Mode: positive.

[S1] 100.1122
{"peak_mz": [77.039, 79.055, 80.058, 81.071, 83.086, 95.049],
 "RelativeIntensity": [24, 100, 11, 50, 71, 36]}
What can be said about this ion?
Ion formula C6H14N+; adduct and structure open. Some main peaks are unassigned, so the spectrum may be mixed. tR 4.0 min.

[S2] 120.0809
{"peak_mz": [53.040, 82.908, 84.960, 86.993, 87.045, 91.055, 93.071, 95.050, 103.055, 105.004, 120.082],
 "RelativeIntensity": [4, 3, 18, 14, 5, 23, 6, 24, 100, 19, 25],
 "label": ["", "", "", "", "", "C7H7+", "C7H9+", "", "C8H7+", "", "C8H10N+ (precursor)"]}
What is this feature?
Best ion formula, uncertain: C8H10N+. This ion alone may not settle the call. Estimated probability 0.90. tR 4.4 min.

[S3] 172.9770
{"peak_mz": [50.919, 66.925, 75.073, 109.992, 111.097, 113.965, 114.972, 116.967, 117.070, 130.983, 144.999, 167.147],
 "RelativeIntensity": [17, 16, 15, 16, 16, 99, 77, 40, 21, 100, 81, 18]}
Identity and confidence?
Reads as inorganic or metal-containing ion. Estimated probability 0.80. tR 4.8 min.

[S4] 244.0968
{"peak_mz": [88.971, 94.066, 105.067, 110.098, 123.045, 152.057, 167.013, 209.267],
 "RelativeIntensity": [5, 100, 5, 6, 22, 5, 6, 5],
 "label": ["", "C6H8N+", "", "", "C7H7O2+", "", "", ""]}
Best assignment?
Best ion formula, uncertain: C14H14NO3+. Estimated probability 0.86. tR 7.8 min.

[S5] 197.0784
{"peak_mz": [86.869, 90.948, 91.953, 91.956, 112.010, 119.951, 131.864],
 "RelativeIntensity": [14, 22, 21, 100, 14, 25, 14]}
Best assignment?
Reads as inorganic or metal-containing ion. A better scan would help confirm this. Estimated probability 0.78. tR 7.8 min.

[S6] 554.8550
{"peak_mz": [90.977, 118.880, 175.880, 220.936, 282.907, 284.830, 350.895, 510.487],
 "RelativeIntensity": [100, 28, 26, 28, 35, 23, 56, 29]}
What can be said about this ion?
Reads as inorganic or metal-containing ion. Estimated probability 0.65. tR 9.0 min.

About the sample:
Acquired on: Thermo Fusion
Sample: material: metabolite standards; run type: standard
Dataset: THSTI Mass Spectral Library for Metabolomics
